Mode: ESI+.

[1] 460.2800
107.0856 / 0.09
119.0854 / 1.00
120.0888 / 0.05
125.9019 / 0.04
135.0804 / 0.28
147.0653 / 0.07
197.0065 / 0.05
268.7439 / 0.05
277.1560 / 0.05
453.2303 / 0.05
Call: Tentative formulas, best first: C25H38N3O5+ 0.39. By mass alone: 147.0653 C6H11O4+, 135.0804 C9H11O+, 119.0854 C9H11+, 107.0856 C8H11+. RT = 5.9 min

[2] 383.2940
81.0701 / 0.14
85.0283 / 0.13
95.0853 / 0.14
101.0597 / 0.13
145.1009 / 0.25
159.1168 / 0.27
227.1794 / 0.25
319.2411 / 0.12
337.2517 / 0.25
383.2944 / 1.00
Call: Likely formula C26H42O4 ([M+H-2H2O]+, ion C26H39O2+). Class: Steroids and steroid derivatives. Confidence 0.83. RT = 5.9 min.
Assigned peaks: m/z 81.0701 C6H9+; m/z 85.0283 C4H5O2+; m/z 95.0853 C7H11+; m/z 101.0597 C5H9O2+; m/z 145.1009 C11H13+; m/z 159.1168 C12H15+; m/z 227.1794 C17H23+; m/z 319.2411 C24H31+ (loss of C2H8O2); m/z 337.2517 C24H33O+ (loss of C2H6O); m/z 383.2944 precursor
Candidates for C26H42O4 [M+H-2H2O]+, with the chance of each: CCOC(=O)CCC(C)C1CCC2C3C(O)CC4=CC(O)CCC4(C)C3CCC12C (in silico), p=15%; other, p=85%

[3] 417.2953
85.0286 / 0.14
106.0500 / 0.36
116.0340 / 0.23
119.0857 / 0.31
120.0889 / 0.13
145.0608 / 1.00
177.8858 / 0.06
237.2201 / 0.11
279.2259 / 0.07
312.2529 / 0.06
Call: Likely formula C21H40N2O6 ([M+H]+, ion C21H41N2O6+). Class: Carboxylic acids and derivatives. Confidence 0.89. RT = 5.9 min.
Assigned peaks: m/z 85.0286 C4H5O2+; m/z 106.0500 C3H8NO3+; m/z 116.0340 C4H6NO3+; m/z 119.0857 C9H11+; m/z 145.0608 C5H9N2O3+; m/z 312.2529 C18H34NO3+
Candidates for C21H40N2O6 [M+H]+, with the chance of each: CCCCCCCCCCCCCC(O)CC(=O)NCC(=O)NC(CO)C(=O)O (in silico), p=14%; CC(C)CCCCCCCCCCC(O)CC(=O)NCC(=O)NC(CO)C(=O)O (in silico), p=6%; other, p=80%

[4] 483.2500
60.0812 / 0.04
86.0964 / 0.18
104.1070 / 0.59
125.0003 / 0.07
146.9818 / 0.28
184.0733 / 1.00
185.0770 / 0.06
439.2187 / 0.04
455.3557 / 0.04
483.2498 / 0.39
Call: By mass alone: 104.1070 C5H14NO+, 86.0964 C5H12N+. Possible markers: 104.1070 (choline). RT = 5.9 min

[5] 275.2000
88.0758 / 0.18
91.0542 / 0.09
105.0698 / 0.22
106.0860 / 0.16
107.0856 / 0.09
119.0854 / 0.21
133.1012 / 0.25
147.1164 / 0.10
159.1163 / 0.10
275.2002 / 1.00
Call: By mass alone: 159.1163 C12H15+, 147.1164 C11H15+, 133.1012 C10H13+, 119.0854 C9H11+, 107.0856 C8H11+, 105.0698 C8H9+, 91.0542 C7H7+. Possible markers: 91.0542 (benzyl or tropylium). RT = 6.0 min

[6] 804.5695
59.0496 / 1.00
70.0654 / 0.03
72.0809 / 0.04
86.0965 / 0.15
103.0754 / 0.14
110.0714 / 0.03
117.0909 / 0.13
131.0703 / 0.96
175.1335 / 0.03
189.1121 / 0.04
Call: Best ion formula, uncertain: C39H82NO15+. Confidence 0.69. RT = 6.1 min.
Assigned peaks: m/z 59.0496 C3H7O+; m/z 103.0754 C5H11O2+; m/z 117.0909 C6H13O2+; m/z 131.0703 C6H11O3+; m/z 189.1121 C9H17O4+
Candidates for C39H78O15 [M+NH4]+, with the chance of each: CC(O)COC(C)COC(C)COC(C)COC(C)COC(C)COC(C)COC(C)COC(C)COC(C)COC(C)COC(C)COC(C)C(=O)O (in silico), p=11%; CC(O)COC(C)COC(C)COC(C)COC(C)COC(C)COC(C)COC(C)COC(C)COC(C)COC(C)COC(C)COCCC(=O)O, p=6%; other, p=83%

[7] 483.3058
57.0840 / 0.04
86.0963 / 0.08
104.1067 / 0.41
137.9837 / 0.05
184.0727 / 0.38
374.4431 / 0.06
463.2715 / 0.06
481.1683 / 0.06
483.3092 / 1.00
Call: By mass alone: 104.1067 C5H14NO+, 86.0963 C5H12N+. Possible markers: 104.1067 (choline). RT = 6.1 min

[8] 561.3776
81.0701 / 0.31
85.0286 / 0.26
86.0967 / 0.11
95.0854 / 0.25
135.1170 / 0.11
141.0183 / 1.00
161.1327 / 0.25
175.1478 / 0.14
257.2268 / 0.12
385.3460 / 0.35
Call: Losses from the precursor: C6H8O6 to 385.3460. By mass alone: 161.1327 C12H17+, 141.0183 C6H5O4+, 135.1170 C10H15+, 95.0854 C7H11+, 86.0967 C5H12N+, 85.0286 C4H5O2+, 81.0701 C6H9+. RT = 6.1 min

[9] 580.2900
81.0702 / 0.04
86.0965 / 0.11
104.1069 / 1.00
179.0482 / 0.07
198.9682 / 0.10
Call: Tentative formulas, best first: C25H46N3O10S+ 0.13. By mass alone: 104.1069 C5H14NO+, 86.0965 C5H12N+. Possible markers: 104.1069 (choline). RT = 6.1 min

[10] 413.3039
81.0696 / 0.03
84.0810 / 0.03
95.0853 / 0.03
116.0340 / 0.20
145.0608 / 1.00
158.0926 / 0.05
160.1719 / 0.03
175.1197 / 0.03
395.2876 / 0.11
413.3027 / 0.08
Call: Best ion formula, uncertain: C27H41O3+. This spectrum alone may not be enough to confirm it. Much of the strong signal is not assigned to this ion. RT = 6.2 min

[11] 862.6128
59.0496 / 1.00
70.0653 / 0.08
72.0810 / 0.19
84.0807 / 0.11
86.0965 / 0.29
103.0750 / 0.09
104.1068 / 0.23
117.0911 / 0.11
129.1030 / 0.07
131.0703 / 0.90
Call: By mass alone: 131.0703 C6H11O3+, 117.0911 C6H13O2+, 104.1068 C5H14NO+, 86.0965 C5H12N+, 84.0807 C5H10N+, 72.0810 C4H10N+, 70.0653 C4H8N+, 59.0496 C3H7O+. Possible markers: 104.1068 (choline), 86.0965 (leucine or isoleucine immonium). RT = 6.3 min

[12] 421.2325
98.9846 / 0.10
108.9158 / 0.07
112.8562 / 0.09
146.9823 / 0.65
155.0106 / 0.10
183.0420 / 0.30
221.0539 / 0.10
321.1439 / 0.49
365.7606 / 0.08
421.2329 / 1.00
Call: Likely Tri(butoxyethyl)phosphate, CCCCOCCOP(=O)(OCCOCCCC)OCCOCCCC (C18H39O7P, [M+Na]+). Class: Organic phosphoric acids and derivatives. Confidence 0.83. RT = 6.4 min.
Assigned peaks: m/z 146.9823 C2H5NaO4P+; m/z 321.1439 C12H27NaO6P+; m/z 421.2329 precursor
Candidates for C18H39O7P [M+Na]+, with the chance of each: Tri(butoxyethyl)phosphate, CCCCOCCOP(=O)(OCCOCCCC)OCCOCCCC, p=83%; tris[2-(2-methylpropoxy)ethyl] phosphate, CC(C)COCCOP(=O)(OCCOCC(C)C)OCCOCC(C)C, p=3%; other, p=14%

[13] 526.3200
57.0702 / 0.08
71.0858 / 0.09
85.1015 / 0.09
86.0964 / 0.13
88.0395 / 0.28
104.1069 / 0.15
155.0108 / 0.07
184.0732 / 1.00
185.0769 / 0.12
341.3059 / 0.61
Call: By mass alone: 104.1069 C5H14NO+, 88.0395 C3H6NO2+, 86.0964 C5H12N+, 85.1015 C6H13+, 71.0858 C5H11+, 57.0702 C4H9+. Possible markers: 104.1069 (choline). RT = 6.6 min

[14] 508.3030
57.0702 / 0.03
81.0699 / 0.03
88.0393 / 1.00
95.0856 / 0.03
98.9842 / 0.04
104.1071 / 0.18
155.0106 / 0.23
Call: Best ion formula, uncertain: C24H47NO8P+. Class: Glycerophospholipids. Confidence 0.81. RT = 6.6 min.
Assigned peaks: m/z 88.0393 C3H6NO2+; m/z 98.9842 H4O4P+; m/z 104.1071 C5H14NO+; m/z 155.0106 C3H8O5P+

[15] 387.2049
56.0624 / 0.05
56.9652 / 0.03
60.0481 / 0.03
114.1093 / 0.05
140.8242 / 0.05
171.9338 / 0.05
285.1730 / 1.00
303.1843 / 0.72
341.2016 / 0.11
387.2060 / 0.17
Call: Tentative formulas, best first: C25H27N2O2+ 0.22. RT = 6.7 min

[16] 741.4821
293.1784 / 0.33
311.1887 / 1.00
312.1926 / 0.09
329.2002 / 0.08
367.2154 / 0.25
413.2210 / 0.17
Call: Tentative formulas, best first: C46H65N2O6+ 0.09. RT = 6.9 min

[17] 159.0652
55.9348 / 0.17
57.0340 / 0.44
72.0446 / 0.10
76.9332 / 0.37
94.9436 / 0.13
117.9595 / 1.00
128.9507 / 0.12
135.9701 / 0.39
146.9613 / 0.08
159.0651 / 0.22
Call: Likely formula C7H10O4 ([M+H]+, ion C7H11O4+). RT = 7.0 min

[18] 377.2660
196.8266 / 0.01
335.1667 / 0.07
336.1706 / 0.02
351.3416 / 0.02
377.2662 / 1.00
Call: Best ion formula, uncertain: C21H38NaO4+. This ion alone may not settle the call. RT = 7.1 min

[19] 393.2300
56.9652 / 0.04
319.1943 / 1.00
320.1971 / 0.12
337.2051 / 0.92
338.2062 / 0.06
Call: Tentative formulas, best first: C19H37O6S+ 0.08; C22H34ClN2O2+ 0.08. RT = 7.2 min

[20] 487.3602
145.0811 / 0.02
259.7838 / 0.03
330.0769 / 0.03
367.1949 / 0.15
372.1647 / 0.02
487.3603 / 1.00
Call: The ion is C25H52NaO7+. This ion alone may not settle the call. RT = 7.2 min

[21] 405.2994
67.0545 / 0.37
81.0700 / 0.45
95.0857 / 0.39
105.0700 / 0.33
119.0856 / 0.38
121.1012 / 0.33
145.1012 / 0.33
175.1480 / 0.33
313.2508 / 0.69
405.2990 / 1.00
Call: The ion is C25H41O4+. Class: Glycerolipids. Confidence 1.00. RT = 7.3 min.
Assigned peaks: m/z 67.0545 C5H7+; m/z 81.0700 C6H9+; m/z 95.0857 C7H11+; m/z 105.0700 C8H9+; m/z 119.0856 C9H11+; m/z 121.1012 C9H13+; m/z 145.1012 C11H13+; m/z 175.1480 C13H19+; m/z 405.2990 precursor

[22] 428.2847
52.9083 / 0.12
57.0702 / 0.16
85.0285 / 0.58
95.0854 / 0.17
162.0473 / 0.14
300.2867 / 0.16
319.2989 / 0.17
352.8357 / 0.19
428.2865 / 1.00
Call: By mass alone: 95.0854 C7H11+, 85.0285 C4H5O2+, 57.0702 C4H9+. RT = 7.3 min

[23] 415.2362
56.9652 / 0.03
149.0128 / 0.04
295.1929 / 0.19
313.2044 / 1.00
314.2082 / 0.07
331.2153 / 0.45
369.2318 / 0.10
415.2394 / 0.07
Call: Tentative formulas, best first: C19H35N4O4S+ 0.25. Losses from the precursor: CH2O2 to 369.2318. RT = 7.5 min

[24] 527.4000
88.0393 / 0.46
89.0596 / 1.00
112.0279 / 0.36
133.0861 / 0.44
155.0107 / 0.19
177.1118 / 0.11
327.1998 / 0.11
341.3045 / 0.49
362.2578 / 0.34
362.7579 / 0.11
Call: By mass alone: 133.0861 C6H13O3+, 89.0596 C4H9O2+, 88.0393 C3H6NO2+. Possible markers: 133.0861 (polyethylene glycol unit), 89.0596 (polyethylene glycol unit). RT = 7.5 min

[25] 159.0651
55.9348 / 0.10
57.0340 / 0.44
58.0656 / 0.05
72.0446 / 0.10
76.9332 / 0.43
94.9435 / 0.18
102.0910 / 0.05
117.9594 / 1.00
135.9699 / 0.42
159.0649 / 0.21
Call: Likely formula C7H10O4 ([M+H]+, ion C7H11O4+). RT = 7.5 min

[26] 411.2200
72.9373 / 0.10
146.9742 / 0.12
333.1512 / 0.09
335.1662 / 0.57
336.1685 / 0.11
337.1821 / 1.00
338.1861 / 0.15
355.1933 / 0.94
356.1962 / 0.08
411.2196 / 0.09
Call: Tentative formulas, best first: C22H35O5S+ 0.21. RT = 7.6 min

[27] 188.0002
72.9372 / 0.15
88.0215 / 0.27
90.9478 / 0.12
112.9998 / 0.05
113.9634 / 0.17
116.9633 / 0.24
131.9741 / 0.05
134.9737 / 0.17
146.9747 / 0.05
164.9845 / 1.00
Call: Likely inorganic or metal-containing ion. Confidence 0.80. RT = 7.8 min

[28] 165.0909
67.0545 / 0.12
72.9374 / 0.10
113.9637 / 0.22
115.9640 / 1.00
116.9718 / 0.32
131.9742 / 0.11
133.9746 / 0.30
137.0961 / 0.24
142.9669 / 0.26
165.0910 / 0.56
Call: Best ion formula, uncertain: C10H13O2+. Much of the strong signal is not assigned to this ion. RT = 7.9 min

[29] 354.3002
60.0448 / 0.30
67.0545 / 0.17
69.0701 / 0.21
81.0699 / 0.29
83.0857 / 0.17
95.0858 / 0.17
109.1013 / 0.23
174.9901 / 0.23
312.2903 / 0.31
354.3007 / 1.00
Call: The ion is C21H40NO3+. Class: Fatty Acyls. This scan alone may not settle the call. Confidence 0.95. RT = 8.1 min.
Assigned peaks: m/z 60.0448 C2H6NO+; m/z 67.0545 C5H7+; m/z 69.0701 C5H9+; m/z 81.0699 C6H9+; m/z 83.0857 C6H11+; m/z 95.0858 C7H11+; m/z 109.1013 C8H13+; m/z 312.2903 C19H38NO2+ (loss of C2H2O); m/z 354.3007 precursor
Candidates, with the chance of each: methyl 10-acetamido-9-hydroxyoctadecanoate, CCCCCCCCC(NC(C)=O)C(O)CCCCCCCC(=O)OC as [M+H-H2O]+, p=14%; CCCCCCCCC1N=C(C)OC1CCCCCCCC(=O)OC as [M+H]+, p=6%; methyl 8-[(2S,3R)-1-acetyl-3-octylaziridin-2-yl]octanoate, CCCCCCCCC1C(CCCCCCCC(=O)OC)N1C(C)=O as [M+H]+, p=6%; CCCCCCCCC1OC(C)=NC1CCCCCCCC(=O)OC as [M+H]+, p=5%; other, p=69%

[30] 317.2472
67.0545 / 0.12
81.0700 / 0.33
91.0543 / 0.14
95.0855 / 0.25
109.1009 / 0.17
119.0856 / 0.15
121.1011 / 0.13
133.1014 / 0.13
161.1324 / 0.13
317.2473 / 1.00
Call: A weak lead: FA 20:5 methyl ester, C21H32O2, [M+H]+. Confidence 0.55. RT = 8.2 min.
Assigned peaks: m/z 67.0545 C5H7+; m/z 81.0700 C6H9+; m/z 91.0543 C7H7+; m/z 95.0855 C7H11+; m/z 109.1009 C8H13+; m/z 119.0856 C9H11+; m/z 121.1011 C9H13+; m/z 133.1014 C10H13+; m/z 161.1324 C12H17+; m/z 317.2473 precursor

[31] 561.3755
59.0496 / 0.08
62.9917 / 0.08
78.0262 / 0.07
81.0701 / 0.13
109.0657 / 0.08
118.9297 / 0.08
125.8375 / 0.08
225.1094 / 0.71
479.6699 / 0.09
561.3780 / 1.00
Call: Best ion formula, uncertain: C31H54NaO7+. Confidence 0.50. RT = 8.6 min.
Assigned peaks: m/z 59.0496 C3H7O+; m/z 81.0701 C6H9+; m/z 109.0657 C7H9O+; m/z 225.1094 C10H18NaO4+; m/z 561.3780 precursor

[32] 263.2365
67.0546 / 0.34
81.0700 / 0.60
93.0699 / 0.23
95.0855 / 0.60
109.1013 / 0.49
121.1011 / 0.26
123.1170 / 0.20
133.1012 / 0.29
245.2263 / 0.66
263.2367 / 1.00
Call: The ion is C18H31O+. Class: Fatty Acyls. Confidence 1.00. RT = 8.8 min.
Assigned peaks: m/z 67.0546 C5H7+; m/z 81.0700 C6H9+; m/z 93.0699 C7H9+; m/z 95.0855 C7H11+; m/z 109.1013 C8H13+; m/z 121.1011 C9H13+; m/z 123.1170 C9H15+; m/z 133.1012 C10H13+; m/z 245.2263 C18H29+ (loss of H2O); m/z 263.2367 precursor

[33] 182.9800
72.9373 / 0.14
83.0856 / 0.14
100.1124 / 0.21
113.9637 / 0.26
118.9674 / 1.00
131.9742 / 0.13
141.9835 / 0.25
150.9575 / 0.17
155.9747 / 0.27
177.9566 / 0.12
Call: Likely inorganic or metal-containing ion. Confidence 0.80. RT = 8.9 min

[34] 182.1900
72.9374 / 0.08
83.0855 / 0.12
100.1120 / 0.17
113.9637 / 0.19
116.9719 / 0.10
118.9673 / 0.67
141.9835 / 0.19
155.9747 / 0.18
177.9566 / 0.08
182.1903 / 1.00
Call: The ion is C12H24N+. RT = 9.0 min

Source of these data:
Sample origin: Mus musculus
Acquired on: Q Exactive
Extract: methanol-water (1:1)
Material: ileum
Method: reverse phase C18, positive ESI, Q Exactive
Project: ABX 3D Mouse Plates 1-16
Keywords: 3DMouse
